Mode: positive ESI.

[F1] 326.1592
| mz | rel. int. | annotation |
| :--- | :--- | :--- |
| 60.0812 | 8 | C3H10N+ |
| 85.0285 | 52 | C4H5O2+ |
| 120.0444 | 12 | C7H6NO+ |
| 132.0444 | 13 | C8H6NO+ |
| 134.0600 | 8 | C8H8NO+ |
| 137.0597 | 5 | C8H9O2+ |
| 141.0182 | 16 | C6H5O4+ |
| 150.0550 | 100 | C8H8NO2+ |
| 151.0585 | 6 |  |
| 165.0547 | 35 | C9H9O3+ |
| 166.0862 | 9 | C9H12NO2+ |
| 198.0549 | 10 |  |
| 216.0654 | 6 |  |
| 326.1595 | 33 | C16H24NO6+ precursor |
Annotation: Tentative composition C16H24NO6+. Confidence 0.59. Retention 1.2 min.

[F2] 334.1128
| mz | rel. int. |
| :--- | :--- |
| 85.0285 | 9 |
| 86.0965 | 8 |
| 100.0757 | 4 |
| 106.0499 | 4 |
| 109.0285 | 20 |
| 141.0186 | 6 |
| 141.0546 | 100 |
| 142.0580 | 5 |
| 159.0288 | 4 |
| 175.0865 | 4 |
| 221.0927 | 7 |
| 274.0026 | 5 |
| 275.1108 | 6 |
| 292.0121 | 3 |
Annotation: Ranked ion formulas (unconfirmed): C13H20NO9+ (score 0.69, explains 75%). Assuming C13H20NO9+: assigned ions: 141.0546 C7H9O3+, 141.0186 C6H5O4+, 109.0285 C6H5O2+, 85.0285 C4H5O2+. Retention 1.2 min.

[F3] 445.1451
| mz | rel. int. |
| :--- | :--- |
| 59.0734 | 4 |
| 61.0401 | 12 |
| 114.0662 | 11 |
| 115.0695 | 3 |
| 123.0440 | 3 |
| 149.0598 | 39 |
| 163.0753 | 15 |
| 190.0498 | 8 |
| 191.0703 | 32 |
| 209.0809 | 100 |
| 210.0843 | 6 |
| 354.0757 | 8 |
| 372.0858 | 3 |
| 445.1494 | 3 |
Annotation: Ranked ion formulas (unconfirmed): C18H25N2O11+ (score 0.69, explains 81%). Top candidate: [M+H]+ of C18H24N2O11. Assuming C18H25N2O11+: fragment formulas: 209.0809 C11H13O4+, 191.0703 C11H11O3+, 190.0498 C10H8NO3+, 163.0753 C10H11O2+, 149.0598 C9H9O2+. Retention 1.2 min.

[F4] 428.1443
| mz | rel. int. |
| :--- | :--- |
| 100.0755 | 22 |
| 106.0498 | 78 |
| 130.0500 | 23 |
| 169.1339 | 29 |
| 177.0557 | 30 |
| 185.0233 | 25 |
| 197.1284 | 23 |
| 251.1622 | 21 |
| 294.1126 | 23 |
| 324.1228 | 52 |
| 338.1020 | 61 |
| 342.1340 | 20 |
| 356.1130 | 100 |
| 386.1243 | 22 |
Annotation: Fragments with one fitting formula: 169.1339 C9H17N2O+, 130.0500 C5H8NO3+, 106.0498 C3H8NO3+. Ranked ion formulas (unconfirmed): C13H26N5O9S+ (score 0.16, explains 92%). Retention 1.2 min.

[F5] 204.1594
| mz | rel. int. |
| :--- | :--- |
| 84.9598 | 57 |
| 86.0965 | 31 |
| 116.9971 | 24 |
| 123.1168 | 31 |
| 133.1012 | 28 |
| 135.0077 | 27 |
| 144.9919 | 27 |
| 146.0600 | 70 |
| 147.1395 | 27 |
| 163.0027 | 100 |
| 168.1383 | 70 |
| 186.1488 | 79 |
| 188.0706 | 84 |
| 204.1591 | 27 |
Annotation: Likely formula C10H21NO3 ([M+H]+, ion C10H22NO3+). Some main peaks are unassigned, so the spectrum may be mixed. Retention 1.2 min.

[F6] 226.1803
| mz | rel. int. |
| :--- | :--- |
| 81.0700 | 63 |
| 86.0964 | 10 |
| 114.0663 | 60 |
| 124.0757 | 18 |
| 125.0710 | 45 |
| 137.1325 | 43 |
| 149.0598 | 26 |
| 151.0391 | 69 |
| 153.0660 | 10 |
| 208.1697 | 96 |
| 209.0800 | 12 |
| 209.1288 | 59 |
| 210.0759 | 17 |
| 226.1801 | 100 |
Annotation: Mass differences fit H2O to 208.1697. Fragments with one fitting formula: 137.1325 C10H17+, 124.0757 C7H10NO+, 86.0964 C5H12N+, 81.0700 C6H9+. Retention 1.2 min.

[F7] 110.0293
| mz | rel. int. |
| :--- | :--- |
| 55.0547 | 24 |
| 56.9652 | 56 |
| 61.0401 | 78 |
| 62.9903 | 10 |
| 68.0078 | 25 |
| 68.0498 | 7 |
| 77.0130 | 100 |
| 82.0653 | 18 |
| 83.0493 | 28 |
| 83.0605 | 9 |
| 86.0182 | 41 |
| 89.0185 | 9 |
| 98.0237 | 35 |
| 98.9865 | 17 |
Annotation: No annotation. Retention 1.2 min.

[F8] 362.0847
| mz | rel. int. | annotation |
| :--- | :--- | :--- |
| 85.0285 | 18 | C4H5O2+ |
| 86.0963 | 33 | C5H12N+ |
| 114.0662 | 18 |  |
| 116.0705 | 37 | C5H10NO2+ |
| 118.0651 | 98 | C8H8N+ |
| 123.0440 | 23 | C7H7O2+ |
| 151.0754 | 29 | C9H11O2+ |
| 167.1065 | 17 | C10H15O2+ |
| 169.0858 | 16 | C9H13O3+ |
| 186.0524 | 100 | C9H9NNaO2+ |
| 199.0212 | 28 | C6H8NaO6+ |
| 234.0241 | 39 | C7H8NO8+ |
| 276.0453 | 52 |  |
| 362.0858 | 40 | C15H17NNaO8+ precursor |
Annotation: Likely formula C15H17NO8 ([M+Na]+, ion C15H17NNaO8+). Confidence 0.76. Retention 1.2 min.

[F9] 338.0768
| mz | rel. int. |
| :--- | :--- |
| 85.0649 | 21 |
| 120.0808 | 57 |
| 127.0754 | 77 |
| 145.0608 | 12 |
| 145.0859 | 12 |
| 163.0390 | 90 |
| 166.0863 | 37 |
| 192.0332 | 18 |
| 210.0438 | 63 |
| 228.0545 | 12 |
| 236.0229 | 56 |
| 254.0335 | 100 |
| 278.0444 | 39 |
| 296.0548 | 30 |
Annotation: Fragments with one fitting formula: 145.0859 C7H13O3+, 145.0608 C5H9N2O3+, 127.0754 C7H11O2+, 120.0808 C8H10N+, 85.0649 C5H9O+. Possible markers: 120.0808 (phenylalanine immonium). Retention 1.2 min.

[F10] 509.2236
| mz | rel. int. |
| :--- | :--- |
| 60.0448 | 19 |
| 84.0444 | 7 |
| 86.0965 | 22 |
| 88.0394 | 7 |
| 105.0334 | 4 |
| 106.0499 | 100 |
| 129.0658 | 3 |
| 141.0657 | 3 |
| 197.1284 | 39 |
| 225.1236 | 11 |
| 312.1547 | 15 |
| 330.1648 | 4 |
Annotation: Fragments with one fitting formula: 106.0499 C3H8NO3+, 88.0394 C3H6NO2+, 86.0965 C5H12N+, 84.0444 C4H6NO+, 60.0448 C2H6NO+. Possible markers: 86.0965 (leucine or isoleucine immonium). Ranked ion formulas (unconfirmed): C23H33N4O9+ (score 0.12, explains 97%). Retention 1.2 min.

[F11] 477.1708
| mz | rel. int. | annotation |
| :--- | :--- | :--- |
| 61.0401 | 26 |  |
| 131.0490 | 14 | C9H7O+ |
| 137.0595 | 8 | C8H9O2+ |
| 145.0648 | 2 |  |
| 149.0597 | 5 | C9H9O2+ |
| 161.0598 | 3 |  |
| 163.0753 | 53 | C10H11O2+ |
| 164.0786 | 2 |  |
| 177.0917 | 4 |  |
| 190.0503 | 3 |  |
| 205.0859 | 19 | C12H13O3+ |
| 223.0966 | 100 | C12H15O4+ |
| 224.0999 | 5 |  |
| 447.3464 | 2 |  |
Annotation: Tentative composition C19H29N2O12+. Another ion of the same compound would help confirm this. Confidence 0.55. Retention 1.2 min.

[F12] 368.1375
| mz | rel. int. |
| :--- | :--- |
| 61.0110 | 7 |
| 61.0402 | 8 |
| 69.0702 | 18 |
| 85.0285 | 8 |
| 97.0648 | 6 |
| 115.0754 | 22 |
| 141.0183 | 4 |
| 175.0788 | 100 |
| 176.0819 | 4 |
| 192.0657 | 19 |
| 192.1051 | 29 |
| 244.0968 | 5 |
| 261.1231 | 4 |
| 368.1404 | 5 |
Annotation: Mass differences fit C6H8O6 to 192.1051. Fragments with one fitting formula: 115.0754 C6H11O2+, 97.0648 C6H9O+, 85.0285 C4H5O2+, 69.0702 C5H9+. Retention 1.2 min.

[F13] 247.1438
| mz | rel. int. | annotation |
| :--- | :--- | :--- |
| 60.0812 | 46 | C3H10N+ |
| 85.0285 | 11 | C4H5O2+ |
| 86.0965 | 41 | C5H12N+ |
| 128.1069 | 31 | C7H14NO+ |
| 142.1227 | 17 | C8H16NO+ |
| 144.0808 | 6 | C10H10N+ |
| 145.1335 | 51 |  |
| 146.0600 | 43 | C9H8NO+ |
| 146.1372 | 6 |  |
| 159.1493 | 15 |  |
| 183.1492 | 5 |  |
| 188.0706 | 83 | C11H10NO2+ |
| 201.1597 | 100 |  |
| 202.1631 | 21 |  |
Annotation: Ion formula C14H19N2O2+; adduct and structure open. Confidence 0.94. Retention 1.3 min.

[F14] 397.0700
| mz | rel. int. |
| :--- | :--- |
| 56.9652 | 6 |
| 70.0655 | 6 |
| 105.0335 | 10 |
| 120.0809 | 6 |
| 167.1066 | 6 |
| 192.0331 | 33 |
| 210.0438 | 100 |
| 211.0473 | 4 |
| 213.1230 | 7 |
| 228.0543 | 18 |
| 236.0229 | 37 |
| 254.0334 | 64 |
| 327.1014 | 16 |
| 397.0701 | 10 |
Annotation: Fragments with one fitting formula: 120.0809 C8H10N+, 70.0655 C4H8N+. Ranked ion formulas (unconfirmed): C16H17N2O8S+ (score 0.43, explains 85%). Retention 1.3 min.

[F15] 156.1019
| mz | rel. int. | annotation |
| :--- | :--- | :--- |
| 86.0965 | 26 | C5H12N+ |
| 95.0854 | 10 | C7H11+ |
| 96.0444 | 16 | C5H6NO+ |
| 96.0808 | 13 | C6H10N+ |
| 100.0756 | 10 | C5H10NO+ |
| 110.0600 | 28 | C6H8NO+ |
| 110.0713 | 64 |  |
| 110.0964 | 19 | C7H12N+ |
| 111.0554 | 10 |  |
| 114.0662 | 100 |  |
| 126.0913 | 34 | C7H12NO+ |
| 128.1071 | 10 | C7H14NO+ |
| 138.0913 | 78 | C8H12NO+ |
| 156.1020 | 97 | C8H14NO2+ precursor |
Annotation: Ion formula C8H14NO2+; adduct and structure open. Confidence 0.97. Retention 1.3 min.

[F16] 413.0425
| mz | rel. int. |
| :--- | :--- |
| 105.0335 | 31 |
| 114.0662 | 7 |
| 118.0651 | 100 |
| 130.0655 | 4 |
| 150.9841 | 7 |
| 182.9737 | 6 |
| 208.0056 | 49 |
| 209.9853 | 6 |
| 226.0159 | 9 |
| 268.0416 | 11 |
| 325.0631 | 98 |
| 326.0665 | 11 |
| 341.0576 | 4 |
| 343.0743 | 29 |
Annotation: Reads as iron adduct ion (FeC18H17N2O6+). Confidence 0.65. Retention 1.3 min.

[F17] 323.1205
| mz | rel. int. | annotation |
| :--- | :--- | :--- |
| 85.0287 | 14 | C4H5O2+ |
| 100.0758 | 25 | C5H10NO+ |
| 105.0336 | 13 | C7H5O+ |
| 118.0654 | 13 | C8H8N+ |
| 131.0490 | 20 | C9H7O+ |
| 144.0807 | 27 | C10H10N+ |
| 175.0797 | 18 |  |
| 188.0702 | 16 | C11H10NO2+ |
| 190.0722 | 94 |  |
| 191.0735 | 19 |  |
| 195.0626 | 20 | C8H12NaO4+ |
| 236.0882 | 26 | C10H15NNaO4+ |
| 306.0947 | 21 | C13H17NNaO6+ |
| 323.1215 | 100 | C13H20N2NaO6+ precursor |
Annotation: Likely formula C13H20N2O6 ([M+Na]+, ion C13H20N2NaO6+). Class: Carboxylic acids and derivatives. A better scan would help confirm this. Confidence 0.89. Retention 1.3 min.

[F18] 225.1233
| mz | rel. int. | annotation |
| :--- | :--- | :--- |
| 81.0700 | 27 | C6H9+ |
| 105.0335 | 100 | C7H5O+ |
| 106.0498 | 12 | C3H8NO3+ |
| 114.0662 | 57 |  |
| 124.0757 | 24 | C7H10NO+ |
| 137.1325 | 13 | C10H17+ |
| 150.0550 | 30 | C8H8NO2+ |
| 151.0392 | 14 | C8H7O3+ |
| 154.0498 | 18 | C7H8NO3+ |
| 178.0981 | 30 |  |
| 180.0653 | 20 | C9H10NO3+ |
| 196.0601 | 16 |  |
| 207.0767 | 24 |  |
| 208.1693 | 24 |  |
Annotation: Likely formula C11H16N2O3 ([M+H]+, ion C11H17N2O3+). Confidence 0.74. Retention 1.3 min.

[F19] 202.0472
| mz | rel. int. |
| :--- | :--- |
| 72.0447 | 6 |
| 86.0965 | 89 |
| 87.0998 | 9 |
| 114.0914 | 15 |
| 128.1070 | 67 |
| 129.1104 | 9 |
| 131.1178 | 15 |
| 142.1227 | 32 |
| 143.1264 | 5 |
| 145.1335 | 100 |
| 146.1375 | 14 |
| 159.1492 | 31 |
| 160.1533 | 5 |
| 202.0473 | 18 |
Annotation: Tentative composition C9H9NNaO3+. Another ion of the same compound would help confirm this. Some main peaks are unassigned, so the spectrum may be mixed. Retention 1.3 min.

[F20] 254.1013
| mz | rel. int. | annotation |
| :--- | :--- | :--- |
| 81.0337 | 5 | C5H5O+ |
| 100.0757 | 3 |  |
| 110.0713 | 50 |  |
| 114.0662 | 9 |  |
| 119.0491 | 5 | C8H7O+ |
| 136.0757 | 100 | C8H10NO+ |
| 137.0789 | 4 |  |
| 156.0768 | 39 |  |
| 165.0549 | 10 | C9H9O3+ |
| 182.0813 | 5 | C9H12NO3+ |
| 188.0706 | 4 | C11H10NO2+ |
| 208.0968 | 42 | C11H14NO3+ |
| 208.1445 | 7 |  |
| 254.0991 | 12 |  |
Annotation: Likely formula C12H15NO5 ([M+H]+, ion C12H16NO5+). A better scan would help confirm this. Confidence 0.73. Retention 1.3 min.
Chance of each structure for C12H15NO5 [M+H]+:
- N-Lactoyl-tyrosine (N-Lac-Tyr), CC(O)C(=O)NC(Cc1ccc(O)cc1)C(=O)O: 16%
- COCC(=O)NC(Cc1ccc(O)cc1)C(=O)O: 3%
- not listed: 81%

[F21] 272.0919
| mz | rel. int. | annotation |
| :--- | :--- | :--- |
| 61.0400 | 7 |  |
| 69.0337 | 7 | C4H5O+ |
| 72.0810 | 92 | C4H10N+ |
| 85.0285 | 10 | C4H5O2+ |
| 86.0963 | 6 | C5H12N+ |
| 107.0491 | 5 | C7H7O+ |
| 129.0547 | 5 | C6H9O3+ |
| 133.0652 | 8 | C9H9O+ |
| 152.0321 | 8 | C5H7NNaO3+ |
| 167.0563 | 13 |  |
| 186.0196 | 31 | C5H9NNaO3S+ |
| 201.1604 | 12 |  |
| 211.1078 | 18 |  |
| 272.0922 | 100 | C10H19NNaO4S+ precursor |
Annotation: Likely formula C10H19NO4S ([M+Na]+, ion C10H19NNaO4S+). Class: Carboxylic acids and derivatives. A better scan would help confirm this. Confidence 0.84. Retention 1.3 min.
Chance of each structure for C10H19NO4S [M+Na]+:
- N-acetylfelinine*, CC(=O)NC(CSC(C)(C)CCO)C(=O)O: 28%
- CCCCC(O)SCC(NC(C)=O)C(=O)O (in silico): 3%
- not listed: 69%

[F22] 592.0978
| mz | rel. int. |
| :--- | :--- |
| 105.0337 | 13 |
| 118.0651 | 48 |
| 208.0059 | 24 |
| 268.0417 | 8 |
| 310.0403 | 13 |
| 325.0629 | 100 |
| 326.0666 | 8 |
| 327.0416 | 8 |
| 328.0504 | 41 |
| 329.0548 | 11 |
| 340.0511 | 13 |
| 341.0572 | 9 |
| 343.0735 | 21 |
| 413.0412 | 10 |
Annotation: Fragments with one fitting formula: 118.0651 C8H8N+. Ranked ion formulas (unconfirmed): C22H26NO16S+ (score 0.34, explains 100%). Retention 1.3 min.

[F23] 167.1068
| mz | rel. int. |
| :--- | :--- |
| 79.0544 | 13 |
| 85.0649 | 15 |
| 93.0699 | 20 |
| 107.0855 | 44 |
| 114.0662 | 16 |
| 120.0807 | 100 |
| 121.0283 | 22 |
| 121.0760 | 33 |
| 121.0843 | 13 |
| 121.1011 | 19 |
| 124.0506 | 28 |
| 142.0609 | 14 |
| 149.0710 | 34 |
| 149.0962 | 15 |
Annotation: Mass differences fit H2O to 149.0962, CH2O2 to 121.1011, C2H4O2 to 107.0855. Fragments with one fitting formula: 149.0962 C10H13O+, 121.1011 C9H13+, 121.0760 C7H9N2+, 120.0807 C8H10N+, 114.0662 C4H8N3O+, 107.0855 C8H11+, 93.0699 C7H9+, 85.0649 C5H9O+, 79.0544 C6H7+. Possible markers: 120.0807 (phenylalanine immonium). Retention 1.3 min.

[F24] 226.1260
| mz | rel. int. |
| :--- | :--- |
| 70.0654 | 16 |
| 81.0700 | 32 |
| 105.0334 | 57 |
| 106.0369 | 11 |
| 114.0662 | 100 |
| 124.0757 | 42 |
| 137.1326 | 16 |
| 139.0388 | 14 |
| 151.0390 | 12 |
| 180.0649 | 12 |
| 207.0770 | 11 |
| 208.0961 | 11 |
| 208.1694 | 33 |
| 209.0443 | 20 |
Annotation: Tentative composition C11H17N2O3+. What was isolated is the M+1 isotope of that ion. Confidence 0.72. Retention 1.3 min.

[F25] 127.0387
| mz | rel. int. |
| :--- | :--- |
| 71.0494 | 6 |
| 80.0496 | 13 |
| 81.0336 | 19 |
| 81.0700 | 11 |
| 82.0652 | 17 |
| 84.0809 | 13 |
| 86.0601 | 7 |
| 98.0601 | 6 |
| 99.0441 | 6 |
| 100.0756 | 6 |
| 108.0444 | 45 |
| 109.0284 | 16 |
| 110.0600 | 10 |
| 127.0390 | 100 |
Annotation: Mass differences fit H2O to 109.0284, CO to 99.0441, CH2O2 to 81.0336. Fragments with one fitting formula: 109.0284 C6H5O2+, 99.0441 C5H7O2+, 81.0336 C5H5O+, 71.0494 C4H7O+. Retention 1.4 min.

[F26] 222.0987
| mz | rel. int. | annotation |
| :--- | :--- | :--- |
| 61.0400 | 2 |  |
| 95.0489 | 3 |  |
| 105.0335 | 100 |  |
| 106.0368 | 13 |  |
| 131.0491 | 4 |  |
| 137.0710 | 2 |  |
| 147.0439 | 2 |  |
| 163.0756 | 4 |  |
| 165.0646 | 77 | C6H7N5O+• |
| 166.0725 | 9 | C6H8N5O+ |
| 180.0655 | 6 |  |
| 194.0924 | 11 |  |
| 222.0997 | 25 | C9H12N5O2+ precursor |
Annotation: Tentatively Isosepiapterin, CCC(=O)C1=Nc2c([nH]c(N)nc2=O)NC1 (C9H11N5O2, [M+H]+). Class: Pteridines and derivatives. Confidence 0.63. Retention 1.4 min.
Chance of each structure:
- Isosepiapterin, CCC(=O)C1=Nc2c([nH]c(N)nc2=O)NC1 as [M+H]+: 63%
- Dihydrobiopterin, CC(O)C(O)C1=Nc2c([nH]c(N)nc2=O)NC1 as [M+H-H2O]+: 8%
- not listed: 29%

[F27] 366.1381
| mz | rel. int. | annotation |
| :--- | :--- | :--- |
| 61.0400 | 6 |  |
| 81.0700 | 15 | C6H9+ |
| 85.0285 | 5 | C4H5O2+ |
| 86.0965 | 17 |  |
| 100.0757 | 6 |  |
| 109.0648 | 27 | C7H9O+ |
| 122.0711 | 8 |  |
| 127.0753 | 24 | C7H11O2+ |
| 137.0597 | 92 | C8H9O2+ |
| 138.0632 | 5 |  |
| 155.0703 | 57 | C8H11O3+ |
| 173.0809 | 100 | C8H13O4+ |
| 203.0820 | 6 |  |
| 206.1175 | 16 | C12H16NO2+ |
Annotation: Likely formula C14H20O10 ([M+NH4]+, ion C14H24NO10+). Confidence 0.76. Retention 1.4 min.

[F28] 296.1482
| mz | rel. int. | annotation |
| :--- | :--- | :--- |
| 60.0812 | 12 | C3H10N+ |
| 61.0401 | 3 |  |
| 84.0445 | 7 | C4H6NO+ |
| 85.0285 | 100 | C4H5O2+ |
| 107.0491 | 9 | C7H7O+ |
| 120.0808 | 32 | C8H10N+ |
| 121.0841 | 4 |  |
| 130.0499 | 3 |  |
| 135.0441 | 3 |  |
| 144.1019 | 4 | C7H14NO2+ |
| 166.0863 | 15 | C9H12NO2+ |
| 167.0898 | 3 |  |
| 237.0758 | 7 | C12H13O5+ |
| 296.1487 | 38 | C15H22NO5+ precursor |
Annotation: Likely formula C15H21NO5 ([M+H]+, ion C15H22NO5+). Confidence 0.76. Retention 1.4 min.
Chance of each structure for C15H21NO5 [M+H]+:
- 4-hydroxyphenylacetoylcarnitine, C[N+](C)(C)CC(CC(=O)[O-])OC(=O)Cc1ccc(O)cc1: 25%
- C[N+](C)(C)CC(CC(=O)[O-])OC(=O)Cc1cccc(O)c1 (in silico): 3%
- not listed: 72%

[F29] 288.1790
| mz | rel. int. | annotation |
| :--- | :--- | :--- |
| 60.0812 | 15 | C3H10N+ |
| 84.0445 | 10 | C4H6NO+ |
| 85.0285 | 29 | C4H5O2+ |
| 85.0649 | 100 | C5H9O+ |
| 99.0805 | 15 | C6H11O+ |
| 123.0804 | 7 | C8H11O+ |
| 127.0753 | 34 | C7H11O2+ |
| 129.0658 | 11 |  |
| 130.0499 | 36 | C5H8NO3+ |
| 145.0860 | 12 | C7H13O3+ |
| 147.0764 | 13 |  |
| 229.1071 | 15 | C11H17O5+ |
| 243.1337 | 9 |  |
| 288.1802 | 83 | C14H26NO5+ precursor |
Annotation: Likely formula C14H25NO5 ([M+H]+, ion C14H26NO5+). Confidence 0.89. Retention 1.4 min.
Chance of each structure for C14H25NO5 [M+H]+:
- C[N+](C)(C)CC(CC(=O)[O-])OC(=O)CC1CCCCO1 (in silico): 9%
- not listed: 91%

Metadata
Organism or sample type: Homo sapiens
Instrument: Q Exactive
Clinical group: no diabetes, overweight
Material: urine
Method: C18 RP-UHPLC, positive mode, Q Exactive
Project: IIN - Seed Urine Data
Tags: Urine, Diabetes, Human
